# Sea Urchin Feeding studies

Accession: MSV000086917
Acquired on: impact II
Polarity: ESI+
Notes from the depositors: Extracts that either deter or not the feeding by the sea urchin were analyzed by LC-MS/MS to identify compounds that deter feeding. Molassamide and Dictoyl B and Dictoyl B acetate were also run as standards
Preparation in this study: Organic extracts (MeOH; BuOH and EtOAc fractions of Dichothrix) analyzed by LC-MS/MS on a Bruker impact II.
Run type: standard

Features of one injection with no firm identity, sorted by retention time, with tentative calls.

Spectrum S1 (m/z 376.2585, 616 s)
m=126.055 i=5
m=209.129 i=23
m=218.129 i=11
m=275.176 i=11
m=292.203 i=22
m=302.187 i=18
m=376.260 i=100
Tentatively CC(C)(C)C(=O)Nc1cc(NC(=O)C(C)(C)C)cc(NC(=O)C(C)(C)C)c1 (C21H33N3O3, [M+H]+). Likely class: Benzene and substituted derivatives.
Peak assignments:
- m/z 376.260 precursor
- m/z 302.187 C17H24N3O2+
- m/z 275.176 C16H23N2O2+
- m/z 218.129 C12H16N3O+
- m/z 209.129 C11H17N2O2+
- m/z 126.055 C6H8NO2+
Possible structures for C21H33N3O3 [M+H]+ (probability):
- 0.68 CC(C)(C)C(=O)Nc1cc(NC(=O)C(C)(C)C)cc(NC(=O)C(C)(C)C)c1
- 0.32 other

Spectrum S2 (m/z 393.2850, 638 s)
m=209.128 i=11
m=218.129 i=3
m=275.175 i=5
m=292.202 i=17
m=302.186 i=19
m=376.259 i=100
Tentatively CC(C)(C)C(=O)Nc1cc(NC(=O)C(C)(C)C)cc(NC(=O)C(C)(C)C)c1 (C21H33N3O3, [M+NH4]+). Likely class: Benzene and substituted derivatives.
Peak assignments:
- m/z 376.259 C21H34N3O3+
- m/z 302.186 C19H26O3+•
- m/z 292.202 C16H26N3O2+
- m/z 275.175 C16H23N2O2+
- m/z 209.128 C11H17N2O2+
Possible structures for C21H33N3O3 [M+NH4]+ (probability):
- 0.65 CC(C)(C)C(=O)Nc1cc(NC(=O)C(C)(C)C)cc(NC(=O)C(C)(C)C)c1
- 0.05 N-[3,5-bis(2-methylbutanoylamino)phenyl]-2-methylbutanamide, CCC(C)C(=O)Nc1cc(NC(=O)C(C)CC)cc(NC(=O)C(C)CC)c1
- 0.30 other

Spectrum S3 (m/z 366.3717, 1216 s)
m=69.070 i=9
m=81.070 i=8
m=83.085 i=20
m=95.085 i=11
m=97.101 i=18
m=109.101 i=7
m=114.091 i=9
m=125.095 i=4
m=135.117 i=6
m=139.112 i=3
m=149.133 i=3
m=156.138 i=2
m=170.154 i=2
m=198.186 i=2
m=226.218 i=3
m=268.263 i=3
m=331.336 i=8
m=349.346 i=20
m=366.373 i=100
Likely formula C24H47NO ([M+H]+, ion C24H48NO+).
Peak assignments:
- m/z 366.373 precursor
- m/z 349.346 C24H45O+
- m/z 331.336 C24H43+
- m/z 268.263 C17H34NO+
- m/z 170.154 C10H20NO+
- m/z 156.138 C9H18NO+
- m/z 149.133 C11H17+
- m/z 139.112 C9H15O+
- m/z 135.117 C10H15+
- m/z 125.095 C8H13O+
- m/z 114.091 C6H12NO+
- m/z 109.101 C8H13+
- m/z 97.101 C7H13+
- m/z 95.085 C7H11+
- m/z 83.085 C6H11+
- m/z 81.070 C6H9+
- m/z 69.070 C5H9+

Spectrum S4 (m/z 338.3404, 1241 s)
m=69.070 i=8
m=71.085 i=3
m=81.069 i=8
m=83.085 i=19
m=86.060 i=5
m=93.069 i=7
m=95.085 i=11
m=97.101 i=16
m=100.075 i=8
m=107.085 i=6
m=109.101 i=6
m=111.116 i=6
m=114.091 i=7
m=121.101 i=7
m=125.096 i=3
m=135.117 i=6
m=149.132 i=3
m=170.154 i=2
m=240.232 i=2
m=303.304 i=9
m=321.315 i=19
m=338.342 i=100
Likely formula C22H43NO ([M+H]+, ion C22H44NO+). Likely class: Fatty Acyls.
Peak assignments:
- m/z 338.342 precursor
- m/z 321.315 C22H41O+
- m/z 303.304 C22H39+
- m/z 240.232 C15H30NO+
- m/z 170.154 C10H20NO+
- m/z 149.132 C11H17+
- m/z 135.117 C10H15+
- m/z 125.096 C8H13O+
- m/z 121.101 C9H13+
- m/z 114.091 C6H12NO+
- m/z 111.116 C8H15+
- m/z 109.101 C8H13+
- m/z 107.085 C8H11+
- m/z 100.075 C5H10NO+
- m/z 97.101 C7H13+
- m/z 95.085 C7H11+
- m/z 93.069 C7H9+
- m/z 86.060 C4H8NO+
- m/z 83.085 C6H11+
- m/z 81.069 C6H9+
- m/z 71.085 C5H11+
- m/z 69.070 C5H9+

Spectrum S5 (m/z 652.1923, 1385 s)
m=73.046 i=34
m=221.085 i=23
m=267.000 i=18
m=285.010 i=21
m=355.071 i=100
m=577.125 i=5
Likely siloxane background ion.
